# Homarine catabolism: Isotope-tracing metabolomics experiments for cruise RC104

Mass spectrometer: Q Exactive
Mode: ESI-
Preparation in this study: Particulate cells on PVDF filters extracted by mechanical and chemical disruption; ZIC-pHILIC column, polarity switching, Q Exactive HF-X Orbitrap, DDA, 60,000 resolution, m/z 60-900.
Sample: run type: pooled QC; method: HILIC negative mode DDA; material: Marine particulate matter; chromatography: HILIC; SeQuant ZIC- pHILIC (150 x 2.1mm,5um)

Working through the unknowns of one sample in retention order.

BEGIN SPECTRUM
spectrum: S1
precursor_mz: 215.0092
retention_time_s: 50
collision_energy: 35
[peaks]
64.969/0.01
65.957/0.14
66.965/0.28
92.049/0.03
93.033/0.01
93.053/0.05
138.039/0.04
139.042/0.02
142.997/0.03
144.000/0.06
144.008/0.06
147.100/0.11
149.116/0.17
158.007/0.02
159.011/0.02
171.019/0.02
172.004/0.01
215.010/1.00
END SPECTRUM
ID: Ion formula probably C10H3N2O4-. The call may need more than this one scan. The spectrum may be mixed.

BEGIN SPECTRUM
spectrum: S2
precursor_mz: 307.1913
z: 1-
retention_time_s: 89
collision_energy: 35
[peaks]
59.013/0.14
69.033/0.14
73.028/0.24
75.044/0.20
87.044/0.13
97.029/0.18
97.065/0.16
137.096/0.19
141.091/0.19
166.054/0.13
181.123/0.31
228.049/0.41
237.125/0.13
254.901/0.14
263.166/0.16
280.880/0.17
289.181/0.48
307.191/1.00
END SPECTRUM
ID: Ion formula probably C18H27O4-.

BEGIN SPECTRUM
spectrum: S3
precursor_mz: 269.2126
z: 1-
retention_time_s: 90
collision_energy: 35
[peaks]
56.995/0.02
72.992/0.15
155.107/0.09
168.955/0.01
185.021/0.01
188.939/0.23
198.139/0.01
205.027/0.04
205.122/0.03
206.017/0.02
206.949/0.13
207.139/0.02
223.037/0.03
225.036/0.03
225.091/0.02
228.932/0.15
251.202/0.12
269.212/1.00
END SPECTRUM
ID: Ion formula C16H29O3-; adduct and structure open.

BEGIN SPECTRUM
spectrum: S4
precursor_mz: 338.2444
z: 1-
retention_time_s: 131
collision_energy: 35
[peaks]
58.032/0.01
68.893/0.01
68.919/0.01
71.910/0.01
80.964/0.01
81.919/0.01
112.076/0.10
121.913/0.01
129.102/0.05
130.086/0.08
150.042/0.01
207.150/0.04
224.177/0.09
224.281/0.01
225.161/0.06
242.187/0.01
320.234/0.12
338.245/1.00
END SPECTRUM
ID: Likely formula C18H33N3O3 ([M-H]-, ion C18H32N3O3-).

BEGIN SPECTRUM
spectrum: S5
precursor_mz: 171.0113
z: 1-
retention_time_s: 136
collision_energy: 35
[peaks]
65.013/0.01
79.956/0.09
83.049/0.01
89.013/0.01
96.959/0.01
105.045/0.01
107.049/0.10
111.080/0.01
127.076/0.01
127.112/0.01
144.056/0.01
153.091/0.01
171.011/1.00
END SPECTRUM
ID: Ion formula C7H7O3S-; adduct and structure open. A better scan would help confirm this. The spectrum may be mixed.

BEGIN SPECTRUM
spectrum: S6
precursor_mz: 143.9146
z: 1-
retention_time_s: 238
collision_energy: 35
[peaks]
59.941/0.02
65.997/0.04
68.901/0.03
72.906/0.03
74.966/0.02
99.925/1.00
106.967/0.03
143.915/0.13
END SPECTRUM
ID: Reads as inorganic or metal-containing ion.

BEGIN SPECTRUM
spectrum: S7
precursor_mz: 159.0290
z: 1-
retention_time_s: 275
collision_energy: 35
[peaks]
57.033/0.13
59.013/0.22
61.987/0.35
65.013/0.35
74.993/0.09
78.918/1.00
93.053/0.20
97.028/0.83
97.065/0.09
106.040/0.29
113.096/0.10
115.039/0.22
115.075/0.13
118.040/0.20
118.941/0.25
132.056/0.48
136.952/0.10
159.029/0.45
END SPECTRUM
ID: Ion formula probably C6H7O5-.

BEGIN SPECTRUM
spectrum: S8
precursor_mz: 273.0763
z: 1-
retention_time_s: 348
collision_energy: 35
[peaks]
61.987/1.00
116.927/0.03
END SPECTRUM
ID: Ion formula probably C15H13O5-. Much of the strong signal is not assigned to this ion.

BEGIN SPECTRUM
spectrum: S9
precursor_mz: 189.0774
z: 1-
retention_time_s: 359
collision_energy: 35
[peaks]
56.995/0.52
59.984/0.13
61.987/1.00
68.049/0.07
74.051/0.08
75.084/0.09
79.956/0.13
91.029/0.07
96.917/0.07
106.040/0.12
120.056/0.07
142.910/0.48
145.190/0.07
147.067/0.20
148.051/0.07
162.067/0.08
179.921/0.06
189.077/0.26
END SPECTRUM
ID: Mass differences fit C2H2O to 147.067. Small ions: 162.067 C8H8N3O-.

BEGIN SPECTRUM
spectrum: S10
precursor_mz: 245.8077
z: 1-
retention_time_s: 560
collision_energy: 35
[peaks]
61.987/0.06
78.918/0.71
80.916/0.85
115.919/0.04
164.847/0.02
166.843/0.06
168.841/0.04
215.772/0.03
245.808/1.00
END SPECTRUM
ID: Reads as inorganic or metal-containing ion.

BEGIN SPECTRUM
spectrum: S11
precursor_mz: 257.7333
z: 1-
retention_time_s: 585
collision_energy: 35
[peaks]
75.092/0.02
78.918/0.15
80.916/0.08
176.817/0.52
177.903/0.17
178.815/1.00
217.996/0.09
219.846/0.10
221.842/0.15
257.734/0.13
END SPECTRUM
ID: Reads as inorganic or metal-containing ion.

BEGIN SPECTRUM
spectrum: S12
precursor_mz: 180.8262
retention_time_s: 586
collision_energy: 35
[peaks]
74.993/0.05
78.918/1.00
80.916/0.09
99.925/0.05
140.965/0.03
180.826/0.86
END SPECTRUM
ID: Reads as inorganic or metal-containing ion.

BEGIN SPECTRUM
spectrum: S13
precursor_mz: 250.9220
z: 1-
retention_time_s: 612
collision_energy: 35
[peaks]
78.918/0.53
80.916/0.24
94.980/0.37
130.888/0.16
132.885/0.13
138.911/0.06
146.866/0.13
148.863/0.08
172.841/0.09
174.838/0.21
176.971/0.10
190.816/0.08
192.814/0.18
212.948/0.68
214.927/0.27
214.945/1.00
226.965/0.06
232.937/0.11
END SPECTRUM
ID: Reads as inorganic or metal-containing ion.

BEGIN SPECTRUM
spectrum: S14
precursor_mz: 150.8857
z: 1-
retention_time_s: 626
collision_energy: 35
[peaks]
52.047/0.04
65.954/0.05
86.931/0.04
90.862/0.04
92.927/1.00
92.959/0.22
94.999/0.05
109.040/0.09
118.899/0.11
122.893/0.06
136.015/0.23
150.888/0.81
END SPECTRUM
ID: Reads as inorganic or metal-containing ion. The spectrum may be mixed.

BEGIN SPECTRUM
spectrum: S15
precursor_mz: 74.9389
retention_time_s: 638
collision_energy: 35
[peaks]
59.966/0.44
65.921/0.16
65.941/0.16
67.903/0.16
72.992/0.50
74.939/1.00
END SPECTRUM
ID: Reads as inorganic or metal-containing ion. The spectrum may be mixed.

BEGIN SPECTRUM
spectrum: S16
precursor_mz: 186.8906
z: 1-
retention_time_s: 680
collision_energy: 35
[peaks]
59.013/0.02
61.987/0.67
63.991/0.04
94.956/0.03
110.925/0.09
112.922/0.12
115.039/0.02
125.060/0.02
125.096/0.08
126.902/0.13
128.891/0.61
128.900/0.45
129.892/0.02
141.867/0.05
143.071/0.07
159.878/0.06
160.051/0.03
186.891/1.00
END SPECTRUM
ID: Reads as inorganic or metal-containing ion. The spectrum may be mixed.

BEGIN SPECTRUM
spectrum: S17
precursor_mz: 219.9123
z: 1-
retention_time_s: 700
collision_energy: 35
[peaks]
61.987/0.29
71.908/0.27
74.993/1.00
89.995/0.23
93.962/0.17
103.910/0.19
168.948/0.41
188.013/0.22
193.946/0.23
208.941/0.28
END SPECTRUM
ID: Reads as inorganic or metal-containing ion.

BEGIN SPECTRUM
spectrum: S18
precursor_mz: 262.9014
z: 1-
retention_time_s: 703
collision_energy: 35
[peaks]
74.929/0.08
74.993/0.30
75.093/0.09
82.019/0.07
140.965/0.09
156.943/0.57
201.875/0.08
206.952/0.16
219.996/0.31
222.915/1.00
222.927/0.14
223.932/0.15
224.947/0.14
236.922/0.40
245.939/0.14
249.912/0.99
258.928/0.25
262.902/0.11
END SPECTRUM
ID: Reads as inorganic or metal-containing ion.

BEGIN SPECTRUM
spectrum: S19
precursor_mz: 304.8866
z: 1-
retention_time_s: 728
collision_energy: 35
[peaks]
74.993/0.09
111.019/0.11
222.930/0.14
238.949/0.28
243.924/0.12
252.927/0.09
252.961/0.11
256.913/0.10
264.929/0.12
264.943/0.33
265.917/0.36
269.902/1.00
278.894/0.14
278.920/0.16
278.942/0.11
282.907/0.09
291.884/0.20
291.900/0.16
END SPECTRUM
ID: Reads as inorganic or metal-containing ion.

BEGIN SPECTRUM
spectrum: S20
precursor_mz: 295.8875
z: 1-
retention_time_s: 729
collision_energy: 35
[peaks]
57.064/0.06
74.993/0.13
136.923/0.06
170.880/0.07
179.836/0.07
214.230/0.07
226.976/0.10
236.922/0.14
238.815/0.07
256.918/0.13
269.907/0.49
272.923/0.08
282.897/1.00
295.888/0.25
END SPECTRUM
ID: Reads as inorganic or metal-containing ion.

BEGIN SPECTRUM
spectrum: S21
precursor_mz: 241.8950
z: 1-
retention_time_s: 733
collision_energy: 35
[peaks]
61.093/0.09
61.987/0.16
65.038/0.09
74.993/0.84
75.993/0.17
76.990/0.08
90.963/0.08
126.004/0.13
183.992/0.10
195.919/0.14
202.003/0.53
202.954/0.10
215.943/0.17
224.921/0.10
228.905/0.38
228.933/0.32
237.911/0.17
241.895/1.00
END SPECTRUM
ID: Reads as inorganic or metal-containing ion.

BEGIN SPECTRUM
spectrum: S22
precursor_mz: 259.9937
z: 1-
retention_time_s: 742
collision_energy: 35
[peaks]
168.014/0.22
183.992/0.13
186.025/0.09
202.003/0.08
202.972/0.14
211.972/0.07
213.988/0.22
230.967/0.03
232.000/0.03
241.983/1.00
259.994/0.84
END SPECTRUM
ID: Mass differences fit H2O to 241.983, CH2O2 to 213.988. Candidate ion formulas, none certain: C9H11BrNO3-, score 0.09.

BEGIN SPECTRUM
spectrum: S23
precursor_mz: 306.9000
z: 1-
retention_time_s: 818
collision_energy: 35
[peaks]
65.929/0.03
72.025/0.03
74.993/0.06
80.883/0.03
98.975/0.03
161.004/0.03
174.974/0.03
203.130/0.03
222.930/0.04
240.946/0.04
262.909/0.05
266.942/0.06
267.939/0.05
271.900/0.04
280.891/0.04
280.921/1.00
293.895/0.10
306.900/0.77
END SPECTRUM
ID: Reads as inorganic or metal-containing ion.

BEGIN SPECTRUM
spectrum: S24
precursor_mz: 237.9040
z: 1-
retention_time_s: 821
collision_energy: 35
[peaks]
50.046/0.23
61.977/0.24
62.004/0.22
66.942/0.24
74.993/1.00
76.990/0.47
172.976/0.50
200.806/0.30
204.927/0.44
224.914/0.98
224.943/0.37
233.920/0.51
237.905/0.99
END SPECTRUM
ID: Reads as inorganic or metal-containing ion.

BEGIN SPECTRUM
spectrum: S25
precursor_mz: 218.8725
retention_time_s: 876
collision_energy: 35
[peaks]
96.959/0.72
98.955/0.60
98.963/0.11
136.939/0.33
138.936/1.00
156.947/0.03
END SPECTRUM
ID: Reads as inorganic or metal-containing ion. The spectrum may be mixed.
